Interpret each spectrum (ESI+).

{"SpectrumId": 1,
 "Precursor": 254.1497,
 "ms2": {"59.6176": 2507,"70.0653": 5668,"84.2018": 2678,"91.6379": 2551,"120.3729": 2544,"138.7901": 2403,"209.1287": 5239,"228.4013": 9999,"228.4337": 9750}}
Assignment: The ion is C12H20N3O3+. A better scan would help confirm this. Much of the strong signal is not assigned to this ion. It comes off at 658 s. CE 50.

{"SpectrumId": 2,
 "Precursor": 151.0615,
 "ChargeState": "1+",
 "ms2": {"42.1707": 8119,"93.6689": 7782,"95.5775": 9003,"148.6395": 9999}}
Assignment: The ion is C5H12NO2S+. The selected precursor is its M+1 isotope peak. It comes off at 662 s. CE 50.

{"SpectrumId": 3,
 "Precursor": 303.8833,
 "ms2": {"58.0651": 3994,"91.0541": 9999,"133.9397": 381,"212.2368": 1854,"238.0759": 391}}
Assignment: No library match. No confident formula. Fragments with one fitting formula: 91.0541 C7H7+, 58.0651 C3H8N+. Commonly read as 91.0541 (benzyl or tropylium), though other structures fit. It comes off at 663 s. CE 50.

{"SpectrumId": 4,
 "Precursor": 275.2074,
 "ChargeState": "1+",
 "ms2": {"56.1485": 914,"56.4753": 683,"75.2999": 783,"82.5674": 792,"84.0807": [9999, "C5H10N+"],"95.2723": 772,"135.3241": 775,"194.8757": 745,"228.4001": 2106,"228.4328": 3276,"268.8589": 708}}
Assignment: Ion formula probably C12H27N4O3+. Likely class: Carboxylic acids and derivatives. (p = 0.78). It comes off at 663 s. CE 50.

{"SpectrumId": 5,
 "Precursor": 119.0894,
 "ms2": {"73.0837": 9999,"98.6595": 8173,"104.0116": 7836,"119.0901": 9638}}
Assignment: The ion is C5H12NO2+. The selected precursor is its M+1 isotope peak. It comes off at 664 s. CE 50.

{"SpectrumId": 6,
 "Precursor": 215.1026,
 "ms2": {"70.0650": [9999, "C4H8N+"],"72.0810": 221}}
Assignment: Ion formula probably C9H15N2O4+. (p = 0.77) The spectrum may be mixed. It comes off at 669 s. CE 50.
Ranked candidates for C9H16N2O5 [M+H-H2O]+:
- N2-Succinyl-ornithine, NCCCC(NC(=O)CCC(=O)O)C(=O)O (10%)
- other (90%)

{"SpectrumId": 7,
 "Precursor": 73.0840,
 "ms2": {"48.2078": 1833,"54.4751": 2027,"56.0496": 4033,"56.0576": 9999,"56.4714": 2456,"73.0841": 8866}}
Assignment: The ion is C4H10N+. The selected precursor is its M+1 isotope peak. It comes off at 669 s. CE 50.

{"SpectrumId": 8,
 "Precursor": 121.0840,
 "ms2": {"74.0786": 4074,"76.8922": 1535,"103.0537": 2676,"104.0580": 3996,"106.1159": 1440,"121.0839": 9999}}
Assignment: The ion is C8H10N+. The selected precursor is its M+1 isotope peak. The spectrum may be mixed. It comes off at 673 s. CE 50.

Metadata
Organism: Escherichia coli
Acquired on: Thermo Orbitrap Exploris 240
Run details: material: culture supernatant; strain: clinical isolate; dose: 4x MIC; time: 4 h
Study: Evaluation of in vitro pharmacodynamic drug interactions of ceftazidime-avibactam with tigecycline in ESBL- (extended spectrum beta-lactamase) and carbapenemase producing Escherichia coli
